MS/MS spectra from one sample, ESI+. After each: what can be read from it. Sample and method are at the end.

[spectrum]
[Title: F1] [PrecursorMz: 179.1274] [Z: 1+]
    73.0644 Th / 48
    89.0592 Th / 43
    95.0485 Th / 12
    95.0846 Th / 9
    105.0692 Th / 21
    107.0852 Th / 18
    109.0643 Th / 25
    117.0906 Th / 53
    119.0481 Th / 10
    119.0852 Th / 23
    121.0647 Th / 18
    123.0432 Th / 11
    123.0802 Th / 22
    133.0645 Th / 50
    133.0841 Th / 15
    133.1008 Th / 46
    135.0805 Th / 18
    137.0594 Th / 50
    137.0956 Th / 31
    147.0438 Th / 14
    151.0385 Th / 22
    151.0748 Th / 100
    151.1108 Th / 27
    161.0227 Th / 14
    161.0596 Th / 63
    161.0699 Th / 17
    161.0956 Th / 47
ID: Composition C8H19O4+; not identified further. RT = 165 s

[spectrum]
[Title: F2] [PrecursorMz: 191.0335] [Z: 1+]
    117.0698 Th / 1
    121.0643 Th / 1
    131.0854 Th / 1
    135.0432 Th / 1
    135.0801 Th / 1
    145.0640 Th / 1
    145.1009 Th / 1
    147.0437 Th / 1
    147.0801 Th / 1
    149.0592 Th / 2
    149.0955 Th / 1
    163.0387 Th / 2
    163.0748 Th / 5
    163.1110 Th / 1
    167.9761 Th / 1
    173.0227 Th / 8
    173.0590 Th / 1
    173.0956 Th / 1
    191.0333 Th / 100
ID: Likely formula C10H6O4 ([M+H]+, ion C10H7O4+). RT = 167 s

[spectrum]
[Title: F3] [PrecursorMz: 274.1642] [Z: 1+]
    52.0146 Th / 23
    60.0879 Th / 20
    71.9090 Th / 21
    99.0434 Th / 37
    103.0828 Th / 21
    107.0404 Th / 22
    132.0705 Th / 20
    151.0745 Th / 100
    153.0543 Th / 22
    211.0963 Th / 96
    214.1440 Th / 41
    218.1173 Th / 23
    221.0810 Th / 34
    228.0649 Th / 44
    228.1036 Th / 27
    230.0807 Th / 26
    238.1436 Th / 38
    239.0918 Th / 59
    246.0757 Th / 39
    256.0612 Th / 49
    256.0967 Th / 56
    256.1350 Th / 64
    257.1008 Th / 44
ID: Mass differences fit 2 H2O to 238.1436, C2H4O2 to 214.1440. Fragments with one fitting formula: 99.0434 C5H7O2+. RT = 174 s

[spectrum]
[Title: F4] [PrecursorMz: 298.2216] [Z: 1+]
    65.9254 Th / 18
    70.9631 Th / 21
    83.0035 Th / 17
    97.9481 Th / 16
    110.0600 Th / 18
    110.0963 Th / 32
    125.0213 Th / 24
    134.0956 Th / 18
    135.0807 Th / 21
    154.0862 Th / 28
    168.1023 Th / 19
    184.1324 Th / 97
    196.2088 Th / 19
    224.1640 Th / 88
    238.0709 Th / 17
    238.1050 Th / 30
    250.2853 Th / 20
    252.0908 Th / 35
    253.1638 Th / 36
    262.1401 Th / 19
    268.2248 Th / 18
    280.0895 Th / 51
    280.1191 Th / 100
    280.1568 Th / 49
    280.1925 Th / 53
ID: Best ion formula, uncertain: C13H32NO6+. This scan alone may not settle the call. RT = 181 s

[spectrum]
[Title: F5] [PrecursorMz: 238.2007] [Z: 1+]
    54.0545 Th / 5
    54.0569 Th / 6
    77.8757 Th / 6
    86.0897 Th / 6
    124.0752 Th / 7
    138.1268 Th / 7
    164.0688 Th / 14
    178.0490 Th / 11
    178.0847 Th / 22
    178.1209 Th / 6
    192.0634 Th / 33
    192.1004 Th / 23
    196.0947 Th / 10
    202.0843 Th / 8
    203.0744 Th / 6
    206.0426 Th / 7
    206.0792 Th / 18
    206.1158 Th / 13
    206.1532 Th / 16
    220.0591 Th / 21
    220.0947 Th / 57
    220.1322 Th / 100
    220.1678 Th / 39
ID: Not annotated. RT = 183 s

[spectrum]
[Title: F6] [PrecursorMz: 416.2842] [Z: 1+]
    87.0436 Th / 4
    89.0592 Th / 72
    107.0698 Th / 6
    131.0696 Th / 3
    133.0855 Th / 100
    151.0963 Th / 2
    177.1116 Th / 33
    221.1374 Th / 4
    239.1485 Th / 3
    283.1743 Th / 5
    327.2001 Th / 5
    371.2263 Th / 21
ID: Likely formula C18H38O9 ([M+NH4]+, ion C18H42NO9+). RT = 189 s.
Annotated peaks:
  371.2263: C16H35O9+
  327.2001: C14H31O8+
  283.1743: C12H27O7+
  177.1116: C8H17O4+
  133.0855: C6H13O3+
  107.0698: C4H11O3+
  89.0592: C4H9O2+
Ranked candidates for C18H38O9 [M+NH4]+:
  41% 3,6,9,12,15,18,21,24-octaoxahexacosan-1-ol, CCOCCOCCOCCOCCOCCOCCOCCOCCO
  59% something else

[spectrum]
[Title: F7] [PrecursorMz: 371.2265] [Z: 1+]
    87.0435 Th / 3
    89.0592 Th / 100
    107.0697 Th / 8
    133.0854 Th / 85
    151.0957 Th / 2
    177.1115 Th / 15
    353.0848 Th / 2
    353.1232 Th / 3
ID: [M+H]+ of C16H34O9; best candidate, uncertain: Octaethylene glycol, OCCOCCOCCOCCOCCOCCOCCOCCO. RT = 190 s.
Annotated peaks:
  177.1115: C8H17O4+
  133.0854: C6H13O3+
  107.0697: C4H11O3+
  89.0592: C4H9O2+
Ranked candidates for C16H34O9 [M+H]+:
  57% Octaethylene glycol, OCCOCCOCCOCCOCCOCCOCCOCCO
  43% something else

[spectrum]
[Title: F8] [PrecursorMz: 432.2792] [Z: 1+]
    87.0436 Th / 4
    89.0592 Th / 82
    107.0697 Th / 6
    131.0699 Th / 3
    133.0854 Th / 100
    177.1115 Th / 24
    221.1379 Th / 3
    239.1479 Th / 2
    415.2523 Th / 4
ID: [M+NH4]+ of C18H38O10, probably Nonaethylene glycol, OCCOCCOCCOCCOCCOCCOCCOCCOCCO. RT = 203 s.
Annotated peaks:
  415.2523: C18H39O10+
  177.1115: C8H17O4+ from *CCOCCOCCOCCO
  133.0854: C6H13O3+ from *CCOCCOCCO
  107.0697: C4H11O3+ from *OCCOCCO
  89.0592: C4H9O2+ from *CCOCCO
Ranked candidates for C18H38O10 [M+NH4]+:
  88% Nonaethylene glycol, OCCOCCOCCOCCOCCOCCOCCOCCOCCO
  12% something else

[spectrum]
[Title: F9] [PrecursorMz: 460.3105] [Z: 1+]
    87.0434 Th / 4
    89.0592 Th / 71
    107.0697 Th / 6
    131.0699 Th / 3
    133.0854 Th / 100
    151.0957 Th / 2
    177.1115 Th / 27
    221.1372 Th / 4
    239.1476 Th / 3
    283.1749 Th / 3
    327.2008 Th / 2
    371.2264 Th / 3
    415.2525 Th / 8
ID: [M+NH4]+ of C20H42O10; best candidate, uncertain: PEG-10EO, CCOCCOCCOCCOCCOCCOCCOCCOCCOCCO. RT = 204 s.
Annotated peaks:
  415.2525: C18H39O10+
  221.1372: C10H21O5+
  177.1115: C8H17O4+
  133.0854: C6H13O3+
  107.0697: C4H11O3+
  89.0592: C4H9O2+
  87.0434: C4H7O2+
Ranked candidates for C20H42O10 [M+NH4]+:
  54% PEG-10EO, CCOCCOCCOCCOCCOCCOCCOCCOCCOCCO
  46% something else

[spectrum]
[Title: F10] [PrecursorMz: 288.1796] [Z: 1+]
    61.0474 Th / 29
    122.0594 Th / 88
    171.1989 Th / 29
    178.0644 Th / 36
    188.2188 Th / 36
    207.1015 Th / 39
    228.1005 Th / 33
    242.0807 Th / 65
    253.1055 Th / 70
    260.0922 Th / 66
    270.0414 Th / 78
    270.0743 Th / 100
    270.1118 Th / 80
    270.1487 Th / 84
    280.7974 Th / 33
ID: Best ion formula, uncertain: C14H26NO5+. This scan alone may not settle the call. RT = 205 s

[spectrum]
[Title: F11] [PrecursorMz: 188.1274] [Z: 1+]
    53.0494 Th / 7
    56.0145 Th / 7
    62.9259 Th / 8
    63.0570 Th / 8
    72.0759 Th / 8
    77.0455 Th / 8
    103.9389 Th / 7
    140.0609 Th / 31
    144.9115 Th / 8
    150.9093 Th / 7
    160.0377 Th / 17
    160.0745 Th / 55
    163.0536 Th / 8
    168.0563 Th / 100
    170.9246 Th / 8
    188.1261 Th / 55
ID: Composition C9H18NO3+; not identified further. This scan alone may not settle the call. RT = 208 s

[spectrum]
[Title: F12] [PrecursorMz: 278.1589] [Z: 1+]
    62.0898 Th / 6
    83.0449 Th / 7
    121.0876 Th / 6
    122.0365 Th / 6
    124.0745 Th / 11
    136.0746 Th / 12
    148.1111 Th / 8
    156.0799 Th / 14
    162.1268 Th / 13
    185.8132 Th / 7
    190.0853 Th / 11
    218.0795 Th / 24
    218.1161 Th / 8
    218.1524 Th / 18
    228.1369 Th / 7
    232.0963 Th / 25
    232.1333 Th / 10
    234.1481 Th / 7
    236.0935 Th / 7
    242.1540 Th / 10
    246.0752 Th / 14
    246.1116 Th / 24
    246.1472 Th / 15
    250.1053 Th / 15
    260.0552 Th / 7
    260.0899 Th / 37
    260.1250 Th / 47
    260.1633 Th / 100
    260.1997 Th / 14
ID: Best ion formula, uncertain: C12H24NO6+. This ion alone may not settle the call. RT = 214 s

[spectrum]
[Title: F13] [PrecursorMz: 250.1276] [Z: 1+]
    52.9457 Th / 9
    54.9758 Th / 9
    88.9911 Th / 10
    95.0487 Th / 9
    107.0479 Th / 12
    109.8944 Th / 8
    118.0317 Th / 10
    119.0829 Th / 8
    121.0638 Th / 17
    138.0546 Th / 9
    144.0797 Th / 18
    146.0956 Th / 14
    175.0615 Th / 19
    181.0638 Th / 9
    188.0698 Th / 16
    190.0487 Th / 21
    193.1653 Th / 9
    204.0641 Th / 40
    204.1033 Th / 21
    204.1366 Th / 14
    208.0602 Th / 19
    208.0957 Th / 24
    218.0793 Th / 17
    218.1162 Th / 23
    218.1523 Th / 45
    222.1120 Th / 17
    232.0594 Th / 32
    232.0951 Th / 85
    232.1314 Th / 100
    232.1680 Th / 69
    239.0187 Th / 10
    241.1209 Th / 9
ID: Composition C10H20NO6+; not identified further. This scan alone may not settle the call. RT = 216 s

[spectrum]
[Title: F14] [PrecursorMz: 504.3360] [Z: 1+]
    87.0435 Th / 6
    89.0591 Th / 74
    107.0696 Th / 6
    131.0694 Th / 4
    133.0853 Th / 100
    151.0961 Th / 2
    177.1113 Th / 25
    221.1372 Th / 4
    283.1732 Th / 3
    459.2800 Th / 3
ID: [M+NH4]+ of C22H46O11; best candidate, uncertain: CCOCCOCCOCCOCCOCCOCCOCCOCCOCCOCCO. RT = 216 s.
Annotated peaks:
  177.1113: C8H17O4+
  133.0853: C6H13O3+
  131.0694: C6H11O3+
  107.0696: C4H11O3+
  89.0591: C4H9O2+
  87.0435: C4H7O2+
Ranked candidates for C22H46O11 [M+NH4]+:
  64% CCOCCOCCOCCOCCOCCOCCOCCOCCOCCOCCO
  3% OCCOCCOCCOCCOCCCCOCCOCCOCCOCCOCCO
  33% something else

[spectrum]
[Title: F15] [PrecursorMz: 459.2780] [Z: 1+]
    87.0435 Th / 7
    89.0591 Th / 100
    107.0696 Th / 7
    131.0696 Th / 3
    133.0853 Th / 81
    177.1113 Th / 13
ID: [M+H]+ of C20H42O11, probably decaethylene glycol, OCCOCCOCCOCCOCCOCCOCCOCCOCCOCCO. Class: Organooxygen compounds. RT = 219 s.
Annotated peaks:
  177.1113: C8H17O4+ from *CCOCCOCCOCCO
  133.0853: C6H13O3+ from *CCOCCOCCO
  107.0696: C4H11O3+ from *OCCOCCO
  89.0591: C4H9O2+ from *CCOCCO
  87.0435: C4H7O2+
Ranked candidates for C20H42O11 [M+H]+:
  72% decaethylene glycol, OCCOCCOCCOCCOCCOCCOCCOCCOCCOCCO
  28% something else

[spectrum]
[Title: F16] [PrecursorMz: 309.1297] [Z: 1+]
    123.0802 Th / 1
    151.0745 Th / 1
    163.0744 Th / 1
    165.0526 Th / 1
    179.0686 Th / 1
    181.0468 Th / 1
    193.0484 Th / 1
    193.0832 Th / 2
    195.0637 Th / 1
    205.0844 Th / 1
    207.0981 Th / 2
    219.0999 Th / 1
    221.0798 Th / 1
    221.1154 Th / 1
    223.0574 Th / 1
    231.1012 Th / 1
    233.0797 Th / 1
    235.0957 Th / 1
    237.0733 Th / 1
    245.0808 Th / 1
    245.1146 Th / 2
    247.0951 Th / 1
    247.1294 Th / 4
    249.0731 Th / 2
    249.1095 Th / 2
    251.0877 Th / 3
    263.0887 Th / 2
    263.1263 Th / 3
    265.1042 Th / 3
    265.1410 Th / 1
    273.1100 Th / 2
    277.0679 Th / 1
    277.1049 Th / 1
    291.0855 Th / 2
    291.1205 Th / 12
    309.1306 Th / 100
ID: Likely formula C14H22O6 ([M+Na]+, ion C14H22NaO6+). RT = 223 s.
Annotated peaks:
  309.1306: C14H22NaO6+ (precursor)
  265.1042: C12H18NaO5+
  263.0887: C12H16NaO5+
  251.0877: C11H16NaO5+
  249.1095: C12H18NaO4+
  249.0731: C11H14NaO5+
  247.1294: C13H20NaO3+
  245.1146: C13H18NaO3+
  237.0733: C10H14NaO5+
  235.0957: C13H15O4+
  231.1012: C14H15O3+
  223.0574: C9H12NaO5+
  221.1154: C13H17O3+
  221.0798: C12H13O4+
  219.0999: C13H15O3+
  207.0981: C10H16NaO3+
  205.0844: C12H13O3+
  195.0637: C10H11O4+
  193.0832: C9H14NaO3+
  181.0468: C7H10NaO4+
  179.0686: C10H11O3+
  163.0744: C10H11O2+
  151.0745: C9H11O2+
  123.0802: C8H11O+

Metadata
Source given for the study: environmental samples
MS platform: LTQ Orbitrap Elite
Study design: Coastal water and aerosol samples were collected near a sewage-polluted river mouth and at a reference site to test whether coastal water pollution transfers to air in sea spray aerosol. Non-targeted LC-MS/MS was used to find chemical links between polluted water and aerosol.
Sample: material: sea spray aerosol on filter
Dataset: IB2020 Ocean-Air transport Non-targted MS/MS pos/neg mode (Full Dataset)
